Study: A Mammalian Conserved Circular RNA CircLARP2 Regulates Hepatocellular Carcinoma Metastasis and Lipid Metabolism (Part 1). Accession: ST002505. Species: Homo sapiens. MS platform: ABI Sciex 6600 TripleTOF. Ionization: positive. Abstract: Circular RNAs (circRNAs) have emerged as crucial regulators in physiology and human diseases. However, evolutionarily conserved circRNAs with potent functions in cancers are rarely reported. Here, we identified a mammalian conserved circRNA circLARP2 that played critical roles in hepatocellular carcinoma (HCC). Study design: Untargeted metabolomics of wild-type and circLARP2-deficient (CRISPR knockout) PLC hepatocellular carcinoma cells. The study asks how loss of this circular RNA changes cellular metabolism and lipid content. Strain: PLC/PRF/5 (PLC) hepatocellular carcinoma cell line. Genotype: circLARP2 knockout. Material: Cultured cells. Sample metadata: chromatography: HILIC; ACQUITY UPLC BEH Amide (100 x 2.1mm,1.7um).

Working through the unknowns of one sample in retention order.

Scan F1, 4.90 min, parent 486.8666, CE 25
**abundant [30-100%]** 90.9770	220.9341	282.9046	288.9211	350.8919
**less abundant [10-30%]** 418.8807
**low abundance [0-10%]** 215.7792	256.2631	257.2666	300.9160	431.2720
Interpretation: Likely inorganic or metal-containing ion.

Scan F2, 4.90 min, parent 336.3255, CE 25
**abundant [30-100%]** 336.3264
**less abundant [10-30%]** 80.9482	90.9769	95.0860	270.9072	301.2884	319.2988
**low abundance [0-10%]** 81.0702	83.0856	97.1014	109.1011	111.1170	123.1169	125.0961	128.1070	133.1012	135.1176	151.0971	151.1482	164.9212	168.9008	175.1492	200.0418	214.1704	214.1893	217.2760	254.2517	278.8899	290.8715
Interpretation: Tentatively the lipid FA 22:2 amide (C22H41NO, [M+H]+). This scan alone may not settle the call.
Peak formulas, by exact mass: 336.3264 = C22H42NO+ (precursor); 319.2988 = C22H39O+ (loss of NH3); 301.2884 = C22H37+ (loss of H2O + NH3); 175.1492 = C13H19+; 151.1482 = C11H19+; 135.1176 = C10H15+; 133.1012 = C10H13+; 128.1070 = C7H14NO+; 125.0961 = C8H13O+; 123.1169 = C9H15+; 111.1170 = C8H15+; 109.1011 = C8H13+; 97.1014 = C7H13+; 95.0860 = C7H11+; 83.0856 = C6H11+; 81.0702 = C6H9+

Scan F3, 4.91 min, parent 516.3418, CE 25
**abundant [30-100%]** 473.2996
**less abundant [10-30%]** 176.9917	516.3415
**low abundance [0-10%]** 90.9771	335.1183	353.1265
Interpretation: Likely the lipid LPE O-20:1 (C25H52NO6P, [M+Na]+).
Peak formulas, by exact mass: 516.3415 = C25H52NNaO6P+ (precursor); 473.2996 = C23H47NaO6P+ (loss of C2H5N); 176.9917 = C3H7NaO5P+

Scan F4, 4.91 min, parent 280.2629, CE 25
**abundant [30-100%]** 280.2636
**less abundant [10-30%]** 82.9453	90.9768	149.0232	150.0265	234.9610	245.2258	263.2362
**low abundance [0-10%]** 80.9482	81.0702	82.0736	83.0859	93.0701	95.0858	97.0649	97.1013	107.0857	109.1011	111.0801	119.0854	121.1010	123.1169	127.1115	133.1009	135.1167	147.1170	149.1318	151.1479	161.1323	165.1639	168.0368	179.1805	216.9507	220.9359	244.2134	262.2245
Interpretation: Composition C18H34NO+; not identified further. Another ion of the same compound would help confirm this.

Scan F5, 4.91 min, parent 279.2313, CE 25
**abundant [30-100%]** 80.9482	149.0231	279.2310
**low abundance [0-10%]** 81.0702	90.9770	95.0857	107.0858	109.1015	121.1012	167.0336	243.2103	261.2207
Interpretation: Best ion formula, uncertain: C18H31O2+. Some main peaks are unassigned, so the spectrum may be mixed. The spectrum may be mixed.

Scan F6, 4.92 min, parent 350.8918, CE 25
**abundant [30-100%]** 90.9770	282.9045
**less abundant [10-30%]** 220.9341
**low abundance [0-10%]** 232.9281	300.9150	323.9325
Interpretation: Likely inorganic or metal-containing ion.

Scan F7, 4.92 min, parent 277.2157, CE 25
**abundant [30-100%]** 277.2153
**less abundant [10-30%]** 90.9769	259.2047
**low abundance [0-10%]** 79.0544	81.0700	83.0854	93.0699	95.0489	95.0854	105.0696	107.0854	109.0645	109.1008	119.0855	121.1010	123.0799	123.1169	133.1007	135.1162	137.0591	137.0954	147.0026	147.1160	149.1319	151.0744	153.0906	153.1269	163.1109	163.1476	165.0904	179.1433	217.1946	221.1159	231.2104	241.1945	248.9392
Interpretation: Composition C18H29O2+; not identified further.
Peak formulas, by exact mass: 277.2153 = C18H29O2+ (precursor); 241.1945 = C18H25+ (loss of 2 H2O); 231.2104 = C17H27+ (loss of CH2O2); 217.1946 = C16H25+ (loss of C2H4O2); 179.1433 = C12H19O+ (loss of C6H10O); 165.0904 = C10H13O2+; 163.1476 = C12H19+; 153.1269 = C10H17O+; 153.0906 = C9H13O2+; 149.1319 = C11H17+; 147.1160 = C11H15+; 137.0954 = C9H13O+; 137.0591 = C8H9O2+; 135.1162 = C10H15+; 133.1007 = C10H13+; 123.1169 = C9H15+; 123.0799 = C8H11O+; 121.1010 = C9H13+; 119.0855 = C9H11+; 109.1008 = C8H13+; 109.0645 = C7H9O+; 107.0854 = C8H11+; 105.0696 = C8H9+; 95.0854 = C7H11+; 95.0489 = C6H7O+; 93.0699 = C7H9+; 83.0854 = C6H11+; 81.0700 = C6H9+; 79.0544 = C6H7+

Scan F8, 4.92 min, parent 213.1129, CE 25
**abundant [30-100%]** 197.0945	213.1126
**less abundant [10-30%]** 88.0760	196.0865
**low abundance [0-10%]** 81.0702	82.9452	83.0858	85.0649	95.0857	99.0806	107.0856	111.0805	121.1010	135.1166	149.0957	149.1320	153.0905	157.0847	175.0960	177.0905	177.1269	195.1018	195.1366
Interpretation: C12H13N4+; most likely C12H12N4 as [M+H]+. No structure assigned.
Candidates for C12H12N4 [M+H]+, with the chance of each: carbazole-3,6,9-triamine, Nc1ccc2c(c1)c1cc(N)ccc1n2N (0.13); carbazole-2,7,9-triamine, Nc1ccc2c3ccc(N)cc3n(N)c2c1 (0.10); 5,10-dihydrophenazine-2,8-diamine, Nc1ccc2c(c1)Nc1cc(N)ccc1N2 (0.05); biphenylene-2,3,6,7-tetramine, Nc1cc2c(cc1N)-c1cc(N)c(N)cc1-2 (0.05); not listed (0.67)
Peak formulas, by exact mass: 213.1126 = C12H13N4+ (precursor); 197.0945 = C12H11N3+•; 196.0865 = C12H10N3+ (loss of NH3); 107.0856 = C8H11+; 81.0702 = C6H9+
